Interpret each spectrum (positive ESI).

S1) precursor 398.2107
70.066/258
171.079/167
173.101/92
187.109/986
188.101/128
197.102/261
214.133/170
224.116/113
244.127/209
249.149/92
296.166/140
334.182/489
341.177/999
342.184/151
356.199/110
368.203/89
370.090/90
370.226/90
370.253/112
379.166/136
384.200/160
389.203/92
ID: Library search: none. Candidate ion formulas, none certain: C19H32N3O4S+ (score 0.10, explains 81%). Neutral losses: C2H2O to 356.199. Fragments with one fitting formula: 70.066 C4H8N+. Commonly read as 70.066 (proline immonium), though other structures fit. RT = 566 s

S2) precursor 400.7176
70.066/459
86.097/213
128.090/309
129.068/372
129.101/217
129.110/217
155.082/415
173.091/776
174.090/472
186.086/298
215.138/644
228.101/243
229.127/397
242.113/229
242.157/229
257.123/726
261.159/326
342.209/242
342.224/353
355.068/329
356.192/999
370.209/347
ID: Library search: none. Formula: undetermined. Fragments with one fitting formula: 86.097 C5H12N+, 70.066 C4H8N+. Commonly read as 86.097 (leucine or isoleucine immonium), 70.066 (proline immonium), though other structures fit. RT = 568 s

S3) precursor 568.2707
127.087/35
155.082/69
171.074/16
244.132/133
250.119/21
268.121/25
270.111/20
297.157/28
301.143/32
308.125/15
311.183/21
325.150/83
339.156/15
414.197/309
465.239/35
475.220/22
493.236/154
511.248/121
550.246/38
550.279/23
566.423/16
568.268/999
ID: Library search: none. Formula: undetermined. Neutral losses: C2H5NO2 to 493.236. RT = 568 s

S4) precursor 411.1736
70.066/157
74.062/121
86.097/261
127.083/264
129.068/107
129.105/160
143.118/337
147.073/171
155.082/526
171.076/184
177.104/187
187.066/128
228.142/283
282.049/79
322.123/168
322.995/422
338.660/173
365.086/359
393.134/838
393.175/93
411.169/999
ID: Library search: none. Formula: undetermined. Fragments with one fitting formula: 86.097 C5H12N+, 70.066 C4H8N+. Commonly read as 86.097 (leucine or isoleucine immonium), 70.066 (proline immonium), though other structures fit. RT = 574 s

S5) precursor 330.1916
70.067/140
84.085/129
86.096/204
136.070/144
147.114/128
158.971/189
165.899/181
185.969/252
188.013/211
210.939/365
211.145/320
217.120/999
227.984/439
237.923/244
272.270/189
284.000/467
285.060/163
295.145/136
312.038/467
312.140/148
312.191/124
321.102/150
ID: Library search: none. Formula: undetermined. Fragments with one fitting formula: 86.096 C5H12N+, 70.067 C4H8N+. Commonly read as 86.096 (leucine or isoleucine immonium), though other structures fit. RT = 575 s

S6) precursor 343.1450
70.067/77 <C4H8N+>
116.070/112 <C5H10NO2+>
127.088/147 <C6H11N2O+>
143.118/143 <C7H15N2O+>
155.080/471
171.112/138 <C8H15N2O2+>
173.091/999 <C7H13N2O3+>
189.124/75 <C8H17N2O3+>
239.083/116 <C14H11N2O2+>
240.170/101
255.069/217
255.264/78
268.164/250
272.167/70
281.049/201
282.143/157
284.138/72
286.173/144
297.156/74
325.184/95
325.199/73
326.172/88
ID: Best ion formula, uncertain: C15H23N2O7+. This spectrum alone may not be enough to confirm it. RT = 579 s

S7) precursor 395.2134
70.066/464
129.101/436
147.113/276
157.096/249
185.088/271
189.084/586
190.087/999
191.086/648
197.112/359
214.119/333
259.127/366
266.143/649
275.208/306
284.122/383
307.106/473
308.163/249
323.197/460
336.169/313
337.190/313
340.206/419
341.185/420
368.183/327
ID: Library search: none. Formula: undetermined. Neutral losses: 3 H2O to 341.185. Fragments with one fitting formula: 70.066 C4H8N+. Commonly read as 70.066 (proline immonium), though other structures fit. RT = 581 s

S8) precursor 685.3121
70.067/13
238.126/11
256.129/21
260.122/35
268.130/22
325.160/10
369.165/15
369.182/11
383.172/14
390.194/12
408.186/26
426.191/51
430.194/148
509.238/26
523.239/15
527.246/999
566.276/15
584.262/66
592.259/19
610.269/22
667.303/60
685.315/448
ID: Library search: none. Candidate ion formulas, none certain: C39H45N2O9+ (score 0.15, explains 97%); C32H49N2O14+ (score 0.09, explains 97%). RT = 587 s

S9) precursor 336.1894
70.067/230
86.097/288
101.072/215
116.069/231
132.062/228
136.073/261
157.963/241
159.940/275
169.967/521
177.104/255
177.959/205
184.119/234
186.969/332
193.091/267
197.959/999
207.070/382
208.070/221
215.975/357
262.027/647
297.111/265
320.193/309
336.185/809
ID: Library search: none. Formula: undetermined. Fragments with one fitting formula: 116.069 C5H10NO2+, 101.072 C4H9N2O+, 86.097 C5H12N+, 70.067 C4H8N+. Commonly read as 86.097 (leucine or isoleucine immonium), 70.067 (proline immonium), though other structures fit. RT = 590 s

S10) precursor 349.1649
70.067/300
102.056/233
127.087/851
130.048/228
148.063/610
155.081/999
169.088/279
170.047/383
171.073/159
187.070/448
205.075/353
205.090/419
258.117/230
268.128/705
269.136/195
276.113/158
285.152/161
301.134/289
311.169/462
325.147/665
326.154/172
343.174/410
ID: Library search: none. Formula: undetermined. Neutral losses: CH2O2 + H2O to 285.152. Fragments with one fitting formula: 102.056 C4H8NO2+. RT = 591 s

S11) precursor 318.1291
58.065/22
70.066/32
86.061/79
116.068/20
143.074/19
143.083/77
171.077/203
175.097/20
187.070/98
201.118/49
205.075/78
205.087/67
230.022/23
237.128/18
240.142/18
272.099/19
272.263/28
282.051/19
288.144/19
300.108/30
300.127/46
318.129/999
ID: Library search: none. Candidate ion formulas, none certain: C12H20N3O7+ (score 0.09, explains 64%). Fragments with one fitting formula: 86.061 C4H8NO+, 70.066 C4H8N+, 58.065 C3H8N+. Commonly read as 70.066 (proline immonium), though other structures fit. RT = 594 s

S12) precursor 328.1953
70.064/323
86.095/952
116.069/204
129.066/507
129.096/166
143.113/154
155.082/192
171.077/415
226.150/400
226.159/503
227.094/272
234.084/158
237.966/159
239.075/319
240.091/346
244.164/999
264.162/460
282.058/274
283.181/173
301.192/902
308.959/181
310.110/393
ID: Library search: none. Formula: undetermined. Fragments with one fitting formula: 116.069 C5H10NO2+, 86.095 C5H12N+, 70.064 C4H8N+. Commonly read as 86.095 (leucine or isoleucine immonium), 70.064 (proline immonium), though other structures fit. RT = 595 s

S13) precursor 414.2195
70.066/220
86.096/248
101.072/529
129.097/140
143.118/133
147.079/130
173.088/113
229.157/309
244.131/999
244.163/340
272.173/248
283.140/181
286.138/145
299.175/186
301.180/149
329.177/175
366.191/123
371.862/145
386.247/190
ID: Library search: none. Formula: undetermined. Fragments with one fitting formula: 101.072 C4H9N2O+, 86.096 C5H12N+, 70.066 C4H8N+. Commonly read as 86.096 (leucine or isoleucine immonium), 70.066 (proline immonium), though other structures fit. RT = 597 s

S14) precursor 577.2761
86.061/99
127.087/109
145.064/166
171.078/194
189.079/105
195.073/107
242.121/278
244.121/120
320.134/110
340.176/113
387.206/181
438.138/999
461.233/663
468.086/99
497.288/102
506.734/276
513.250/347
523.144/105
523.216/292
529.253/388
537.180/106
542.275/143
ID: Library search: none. Formula: undetermined. Fragments with one fitting formula: 86.061 C4H8NO+. RT = 598 s

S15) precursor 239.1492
89.061/281 <C4H9O2+ from *CCOCCO>
133.087/386 <C6H13O3+ from *CCOCCOCCO>
151.035/14
151.095/57 <C6H15O4+ from *OCCOCCOCCO>
165.014/10
177.112/96 <C8H17O4+ from *CCOCCOCCOCCO>
185.902/8
193.044/25
193.052/8
195.121/42 <C8H19O5+>
197.088/7
197.929/5
221.088/20
221.132/10
239.150/999 <C10H23O6+ (precursor)>
ID: [M+H]+ of C10H22O6, probably pentaethylene glycol, OCCOCCOCCOCCOCCO. RT = 604 s.
Structure candidates for C10H22O6 [M+H]+, most likely first: pentaethylene glycol, OCCOCCOCCOCCOCCO: 88% | not listed: 12%

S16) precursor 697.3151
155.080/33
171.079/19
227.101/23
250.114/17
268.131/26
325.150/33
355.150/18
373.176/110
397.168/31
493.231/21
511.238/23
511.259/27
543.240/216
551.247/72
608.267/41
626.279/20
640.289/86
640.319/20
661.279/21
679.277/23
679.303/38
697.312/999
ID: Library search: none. Candidate ion formulas, none certain: C33H49N2O14+ (score 0.21, explains 100%). Neutral losses: H2O to 679.303. RT = 608 s

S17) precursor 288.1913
72.085/53
86.097/75 <C5H12N+>
111.115/35
118.091/54
143.119/999 <C7H15N2O+>
159.086/20
165.905/58
171.113/663 <C8H15N2O2+>
173.134/20
174.091/26
174.098/21
175.101/39
188.990/59
195.951/139
223.939/17
223.949/29
225.173/76
231.169/24
241.988/39
252.095/25
269.987/32
276.165/26
ID: Best ion formula, uncertain: C13H26N3O4+. RT = 611 s.
Structure candidates for C13H25N3O4 [M+H]+, most likely first: Gly-Ile-Val, CCC(C)C(NC(=O)CN)C(=O)NC(C(=O)O)C(C)C: 20% | Gly-Leu-Val, CC(C)CC(NC(=O)CN)C(=O)NC(C(=O)O)C(C)C: 13% | Ala-Val-Val, CC(N)C(=O)NC(C(=O)NC(C(=O)O)C(C)C)C(C)C: 3% | not listed: 64%

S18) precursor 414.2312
86.095/27 <C5H12N+>
155.084/61
169.096/37 <C8H13N2O2+>
171.082/25 <C12H11O+>
183.156/19
211.143/21
226.121/106
226.158/38 <C16H20N+>
242.152/60
244.130/404 <C10H18N3O4+>
244.161/105
268.159/59
283.163/61
286.168/32
294.152/29
301.145/228
311.206/120 <C15H27N4O3+>
339.207/100 <C16H27N4O4+>
343.182/18
378.212/19 <C18H28N5O4+>
396.239/38
414.234/999 <C18H32N5O6+ (precursor)>
ID: Ion C18H32N5O6+, likely [M+H]+ of C18H31N5O6; structure open. Likely class: Polypeptides. A better scan would help confirm this. RT = 611 s

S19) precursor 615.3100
129.061/46
155.088/50
197.132/85 <C15H17+>
200.104/75
228.094/50
228.139/44
229.126/41
244.133/40
246.108/877
257.122/532
268.171/162
299.174/193
324.196/62
324.214/66
325.179/89
325.191/96
342.212/999
352.208/41
370.210/699
373.164/67
374.179/78
615.304/304 <C25H43N8O10+ (precursor)>
ID: Best ion formula, uncertain: C25H43N8O10+. RT = 612 s

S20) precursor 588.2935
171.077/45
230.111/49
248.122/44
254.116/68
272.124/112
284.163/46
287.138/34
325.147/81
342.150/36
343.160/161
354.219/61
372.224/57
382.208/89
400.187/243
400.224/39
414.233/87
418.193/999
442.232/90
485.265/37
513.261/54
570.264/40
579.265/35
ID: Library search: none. Candidate ion formulas, none certain: C28H47NO10P+ (score 0.09, explains 100%). RT = 614 s

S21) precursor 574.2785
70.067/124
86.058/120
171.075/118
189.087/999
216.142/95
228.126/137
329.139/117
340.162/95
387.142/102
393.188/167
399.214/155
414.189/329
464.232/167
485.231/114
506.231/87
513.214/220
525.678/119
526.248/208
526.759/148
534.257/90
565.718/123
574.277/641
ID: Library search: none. Formula: undetermined. Fragments with one fitting formula: 86.058 C4H8NO+, 70.067 C4H8N+. RT = 617 s

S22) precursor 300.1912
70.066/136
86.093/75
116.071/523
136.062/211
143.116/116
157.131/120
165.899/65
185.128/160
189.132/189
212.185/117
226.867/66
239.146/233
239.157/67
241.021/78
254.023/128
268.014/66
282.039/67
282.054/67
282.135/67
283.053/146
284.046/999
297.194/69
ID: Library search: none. Formula: undetermined. Fragments with one fitting formula: 116.071 C5H10NO2+, 70.066 C4H8N+. RT = 620 s

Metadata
Instrument: TripleTOF 5600
Run type: medium control
Method: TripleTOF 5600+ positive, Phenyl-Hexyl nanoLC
Treatment: 1 M NaCl (optimal)
Material: culture medium
Study: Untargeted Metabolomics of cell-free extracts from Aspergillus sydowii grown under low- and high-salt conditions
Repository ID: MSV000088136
